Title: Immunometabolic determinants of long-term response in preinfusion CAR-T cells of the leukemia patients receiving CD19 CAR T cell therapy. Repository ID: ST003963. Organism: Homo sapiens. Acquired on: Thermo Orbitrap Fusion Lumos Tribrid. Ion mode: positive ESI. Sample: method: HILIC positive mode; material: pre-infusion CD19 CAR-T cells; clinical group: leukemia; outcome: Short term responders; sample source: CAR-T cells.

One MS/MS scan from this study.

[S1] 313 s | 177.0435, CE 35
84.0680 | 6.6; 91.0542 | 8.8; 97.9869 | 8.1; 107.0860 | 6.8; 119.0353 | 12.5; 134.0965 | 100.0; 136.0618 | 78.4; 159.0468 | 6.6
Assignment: Unassigned.
